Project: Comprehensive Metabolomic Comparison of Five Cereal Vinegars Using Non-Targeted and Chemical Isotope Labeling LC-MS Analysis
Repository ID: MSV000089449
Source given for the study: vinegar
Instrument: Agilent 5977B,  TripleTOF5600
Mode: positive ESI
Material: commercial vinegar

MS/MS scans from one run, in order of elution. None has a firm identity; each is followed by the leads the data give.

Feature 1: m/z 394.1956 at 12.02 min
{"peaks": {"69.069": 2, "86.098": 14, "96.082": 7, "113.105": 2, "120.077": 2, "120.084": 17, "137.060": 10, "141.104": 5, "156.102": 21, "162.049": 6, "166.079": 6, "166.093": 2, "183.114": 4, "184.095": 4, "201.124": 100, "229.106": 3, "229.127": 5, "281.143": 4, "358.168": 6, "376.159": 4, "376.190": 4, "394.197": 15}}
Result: Tentative composition C19H28N3O6+.
Possible structures for C19H27N3O6 [M+H]+ (probability): Asp-Leu-Phe, CC(C)CC(NC(=O)C(N)CC(=O)O)C(=O)NC(Cc1ccccc1)C(=O)O 0.17; Asp-Ile-Phe, CCC(C)C(NC(=O)C(N)CC(=O)O)C(=O)NC(Cc1ccccc1)C(=O)O 0.09; Leu-Asp-Phe, CC(C)CC(N)C(=O)NC(CC(=O)O)C(=O)NC(Cc1ccccc1)C(=O)O 0.05; Glu-Val-Phe, CC(C)C(NC(=O)C(N)CCC(=O)O)C(=O)NC(Cc1ccccc1)C(=O)O 0.03; other 0.66
Assigned peaks: m/z 96.082 C6H10N+; m/z 137.060 C8H9O2+; m/z 156.102 C8H14NO2+; m/z 183.114 C9H15N2O2+; m/z 201.124 C9H17N2O3+ (C10H11NO3 lost); m/z 376.190 C19H26N3O5+ (H2O lost); m/z 394.197 C19H28N3O6+ precursor

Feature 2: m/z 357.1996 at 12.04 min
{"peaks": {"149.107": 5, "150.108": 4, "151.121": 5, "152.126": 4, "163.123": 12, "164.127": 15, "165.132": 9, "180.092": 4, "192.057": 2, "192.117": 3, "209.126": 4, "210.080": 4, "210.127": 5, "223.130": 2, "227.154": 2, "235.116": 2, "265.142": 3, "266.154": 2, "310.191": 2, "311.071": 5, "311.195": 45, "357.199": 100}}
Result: Mass differences fit CH2O2 to 311.195. Fragments with one fitting formula: 149.107 C9H13N2+.

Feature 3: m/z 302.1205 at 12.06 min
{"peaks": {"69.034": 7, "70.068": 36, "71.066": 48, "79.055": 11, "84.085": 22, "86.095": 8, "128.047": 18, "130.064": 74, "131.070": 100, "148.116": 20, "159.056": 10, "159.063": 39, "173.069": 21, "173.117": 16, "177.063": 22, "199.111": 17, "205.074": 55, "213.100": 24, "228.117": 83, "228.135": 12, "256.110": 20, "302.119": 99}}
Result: Tentative composition C16H17N2O4+. What was isolated is the M+1 isotope of that ion.
